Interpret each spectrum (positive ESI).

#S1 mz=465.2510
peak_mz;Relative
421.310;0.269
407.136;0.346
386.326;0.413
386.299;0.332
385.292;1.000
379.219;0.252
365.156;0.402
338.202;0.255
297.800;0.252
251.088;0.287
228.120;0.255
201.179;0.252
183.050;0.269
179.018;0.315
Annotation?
Best ion formula, uncertain: C20H42NaO8S+. Another ion of the same compound would help confirm this. Much of the strong signal is not assigned to this ion. RT 6.6 min.

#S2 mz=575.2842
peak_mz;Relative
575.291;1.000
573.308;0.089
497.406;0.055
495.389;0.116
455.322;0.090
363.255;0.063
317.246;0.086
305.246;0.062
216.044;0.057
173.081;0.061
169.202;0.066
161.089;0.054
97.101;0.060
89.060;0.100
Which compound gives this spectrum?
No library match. No confident formula. Low-mass fragments fit 97.101 C7H13+, 89.060 C4H9O2+. RT 6.7 min.

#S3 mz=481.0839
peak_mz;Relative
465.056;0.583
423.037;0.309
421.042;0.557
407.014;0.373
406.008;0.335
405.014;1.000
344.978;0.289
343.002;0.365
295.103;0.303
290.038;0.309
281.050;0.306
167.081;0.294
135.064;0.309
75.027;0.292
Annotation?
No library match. No confident formula. RT 6.7 min.

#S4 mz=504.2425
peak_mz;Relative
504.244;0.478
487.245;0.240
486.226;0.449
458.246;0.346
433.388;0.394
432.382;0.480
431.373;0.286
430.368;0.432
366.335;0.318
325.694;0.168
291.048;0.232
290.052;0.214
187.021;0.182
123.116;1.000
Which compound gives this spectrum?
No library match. No confident formula. Low-mass fragments fit 123.116 C9H15+. RT 7.1 min.

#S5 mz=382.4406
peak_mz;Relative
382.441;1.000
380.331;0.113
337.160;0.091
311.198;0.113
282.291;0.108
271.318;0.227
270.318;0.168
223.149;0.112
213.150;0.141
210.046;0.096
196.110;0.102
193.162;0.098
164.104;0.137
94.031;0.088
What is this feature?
Best ion formula, uncertain: C26H56N+. RT 7.1 min.

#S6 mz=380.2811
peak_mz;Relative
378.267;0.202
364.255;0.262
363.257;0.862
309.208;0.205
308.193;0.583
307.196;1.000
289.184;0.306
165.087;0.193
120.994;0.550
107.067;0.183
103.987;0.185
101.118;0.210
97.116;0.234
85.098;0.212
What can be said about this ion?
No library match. No confident formula. RT 7.3 min.

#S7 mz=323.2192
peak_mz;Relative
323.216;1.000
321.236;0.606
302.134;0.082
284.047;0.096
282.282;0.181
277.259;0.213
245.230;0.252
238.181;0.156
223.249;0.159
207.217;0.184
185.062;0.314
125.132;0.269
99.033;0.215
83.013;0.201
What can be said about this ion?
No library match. No confident formula. Low-mass fragments fit 125.132 C9H17+, 83.013 C4H3O2+. RT 7.4 min.

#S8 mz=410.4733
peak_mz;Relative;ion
410.471;1.000;C28H60N+ precursor
408.294;0.013;
373.307;0.012;
369.285;0.015;
363.976;0.011;
299.355;0.034;
298.346;0.213;C20H44N+
298.308;0.012;
264.272;0.032;
185.073;0.010;
184.068;0.050;
184.036;0.010;
86.096;0.019;C5H12N+
85.100;0.010;C6H13+
Identity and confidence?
Best ion formula, uncertain: C28H60N+. Likely class: Organonitrogen compounds. Confidence 0.80. RT 7.5 min.

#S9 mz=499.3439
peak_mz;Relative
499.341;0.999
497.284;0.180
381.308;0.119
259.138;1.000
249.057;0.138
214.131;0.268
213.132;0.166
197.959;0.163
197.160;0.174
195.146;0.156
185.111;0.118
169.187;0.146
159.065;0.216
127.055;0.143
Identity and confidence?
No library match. No confident formula. Low-mass fragments fit 127.055 C10H7+. RT 7.8 min.

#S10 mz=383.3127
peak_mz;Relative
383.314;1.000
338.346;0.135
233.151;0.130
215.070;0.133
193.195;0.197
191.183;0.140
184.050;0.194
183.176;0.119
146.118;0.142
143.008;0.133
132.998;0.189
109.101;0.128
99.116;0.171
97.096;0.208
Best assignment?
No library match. No confident formula. Low-mass fragments fit 109.101 C8H13+, 99.116 C7H15+. RT 7.9 min.

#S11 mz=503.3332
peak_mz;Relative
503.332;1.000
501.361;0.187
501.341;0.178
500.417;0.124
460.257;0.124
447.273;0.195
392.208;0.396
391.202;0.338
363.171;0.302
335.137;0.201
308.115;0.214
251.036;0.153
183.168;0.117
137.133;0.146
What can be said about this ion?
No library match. No confident formula. Low-mass fragments fit 137.133 C10H17+. RT 8.5 min.

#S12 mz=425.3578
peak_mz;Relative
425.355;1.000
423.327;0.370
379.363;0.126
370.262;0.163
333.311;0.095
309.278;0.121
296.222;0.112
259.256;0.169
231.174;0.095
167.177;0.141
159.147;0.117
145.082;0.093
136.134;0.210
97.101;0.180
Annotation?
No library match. No confident formula. Low-mass fragments fit 97.101 C7H13+. RT 8.5 min.

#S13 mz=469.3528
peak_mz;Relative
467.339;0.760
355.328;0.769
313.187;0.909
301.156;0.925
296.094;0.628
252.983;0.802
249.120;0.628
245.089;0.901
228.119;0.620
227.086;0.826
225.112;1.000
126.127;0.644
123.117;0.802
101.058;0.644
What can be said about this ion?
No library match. No confident formula. Low-mass fragments fit 126.127 C8H16N+, 123.117 C9H15+. RT 8.5 min.

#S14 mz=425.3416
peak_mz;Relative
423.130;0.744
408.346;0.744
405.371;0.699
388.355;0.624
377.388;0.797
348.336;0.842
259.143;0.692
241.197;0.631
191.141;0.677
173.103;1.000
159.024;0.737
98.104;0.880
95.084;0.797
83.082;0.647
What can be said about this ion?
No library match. No confident formula. Low-mass fragments fit 173.103 C6H13N4O2+. RT 8.6 min.

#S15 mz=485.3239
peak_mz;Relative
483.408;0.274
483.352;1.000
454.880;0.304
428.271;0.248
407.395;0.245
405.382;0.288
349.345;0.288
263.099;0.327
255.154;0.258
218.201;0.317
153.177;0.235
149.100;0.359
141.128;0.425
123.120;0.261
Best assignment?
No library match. No confident formula. Low-mass fragments fit 141.128 C9H17O+. RT 8.6 min.

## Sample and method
Source: Homo sapiens
Instrument: maXis
This injection: clinical group: severe dental caries; dentition stage: Primary; material: saliva; extract: methanol-water (4:1); method: C18 reverse phase, ESI positive, maXis
Title: Children Saliva
